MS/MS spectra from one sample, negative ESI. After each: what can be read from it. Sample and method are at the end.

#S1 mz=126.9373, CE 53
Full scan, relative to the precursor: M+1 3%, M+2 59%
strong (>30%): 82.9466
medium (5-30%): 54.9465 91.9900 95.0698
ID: Likely inorganic or metal-containing ion. Estimated probability 0.65. Retention time: 1170 s.

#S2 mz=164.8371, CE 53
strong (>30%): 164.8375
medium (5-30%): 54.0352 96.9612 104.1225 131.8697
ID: Likely inorganic or metal-containing ion. A better scan would help confirm this. Estimated probability 0.78. Retention time: 1160 s.

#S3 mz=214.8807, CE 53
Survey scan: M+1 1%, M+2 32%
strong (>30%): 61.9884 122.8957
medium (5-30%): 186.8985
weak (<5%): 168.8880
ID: Likely inorganic or metal-containing ion. Estimated probability 0.80. Retention time: 1180 s.

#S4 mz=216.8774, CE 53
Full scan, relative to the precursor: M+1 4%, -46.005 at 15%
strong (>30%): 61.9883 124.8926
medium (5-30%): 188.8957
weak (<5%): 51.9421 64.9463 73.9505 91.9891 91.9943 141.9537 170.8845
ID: Likely inorganic or metal-containing ion. Estimated probability 0.80. Retention time: 1180 s.

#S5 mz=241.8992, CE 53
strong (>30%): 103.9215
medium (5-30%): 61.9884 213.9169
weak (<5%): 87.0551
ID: Likely inorganic or metal-containing ion. Estimated probability 0.80. Retention time: 1180 s.

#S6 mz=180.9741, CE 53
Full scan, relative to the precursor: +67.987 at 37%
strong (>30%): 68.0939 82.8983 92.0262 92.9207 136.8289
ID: Likely inorganic or metal-containing ion. Estimated probability 0.65. Retention time: 1177 s.

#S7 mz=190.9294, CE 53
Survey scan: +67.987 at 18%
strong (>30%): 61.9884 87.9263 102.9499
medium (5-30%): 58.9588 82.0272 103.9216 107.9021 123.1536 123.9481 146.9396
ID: Likely inorganic or metal-containing ion. Estimated probability 0.80. Retention time: 1167 s.

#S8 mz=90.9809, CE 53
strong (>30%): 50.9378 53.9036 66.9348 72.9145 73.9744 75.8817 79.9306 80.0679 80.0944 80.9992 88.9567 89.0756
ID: Likely inorganic or metal-containing ion. Estimated probability 0.65. The spectrum may be mixed. Retention time: 1164 s.

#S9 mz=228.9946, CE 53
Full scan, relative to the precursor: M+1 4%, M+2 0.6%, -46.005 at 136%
strong (>30%): 68.9959 [CF3-]
medium (5-30%): 112.9871 182.9896 [C3HF6O2- (loss of CH2O2)]
ID: Best ion formula, uncertain: C4H3F6O4-. Estimated probability 0.84. Retention time: 1170 s.

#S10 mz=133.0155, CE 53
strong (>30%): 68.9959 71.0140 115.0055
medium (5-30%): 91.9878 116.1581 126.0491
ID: Neutral losses: H2O to 115.0055. Fragments with one fitting formula: 71.0140 C3H3O2-. Formula: undetermined. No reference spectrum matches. The spectrum may be mixed. Retention time: 1164 s.

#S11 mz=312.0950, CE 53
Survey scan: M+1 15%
strong (>30%): 107.0378 [C6H5NO-•] 134.0486 [C7H6N2O-•] 162.0075 195.8042 285.3000
ID: Best ion formula, uncertain: C11H14N5O6-. Estimated probability 0.52. Retention time: 1167 s.
Structure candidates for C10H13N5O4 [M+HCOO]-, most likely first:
  Adenosine, Nc1ncnc2c1ncn2C1OC(CO)C(O)C1O 0.30
  none of these 0.70

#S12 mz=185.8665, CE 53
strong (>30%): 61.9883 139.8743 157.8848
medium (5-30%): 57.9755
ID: Likely inorganic or metal-containing ion. A better scan would help confirm this. Estimated probability 0.78. Retention time: 1167 s.

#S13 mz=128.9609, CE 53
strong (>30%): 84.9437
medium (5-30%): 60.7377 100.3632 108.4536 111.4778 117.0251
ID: Likely inorganic or metal-containing ion. A better scan would help confirm this. Estimated probability 0.78. The spectrum may be mixed. Retention time: 1164 s.

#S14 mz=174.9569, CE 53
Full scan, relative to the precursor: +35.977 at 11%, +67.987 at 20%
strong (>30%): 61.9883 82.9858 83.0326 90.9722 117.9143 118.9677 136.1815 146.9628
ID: Likely inorganic or metal-containing ion. Estimated probability 0.80. Retention time: 1171 s.

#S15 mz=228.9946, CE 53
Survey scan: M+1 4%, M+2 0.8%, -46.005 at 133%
strong (>30%): 68.9958 [CF3-] 69.9995
medium (5-30%): 85.9817 112.9871 113.9902
ID: Best ion formula, uncertain: C4H3F6O4-. A better scan would help confirm this. Estimated probability 0.82. Retention time: 1167 s.

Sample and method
Source: Mus musculus
Instrument: Thermo Q Exactive Orbitrap
Treatment: intracerebroventricular leptin
Time: 4 h after injection
Dose: 3 µg per mouse
Material: duodenum intestinal content
This injection: sample source: Intestinal content; treatment group: Leptin
Project: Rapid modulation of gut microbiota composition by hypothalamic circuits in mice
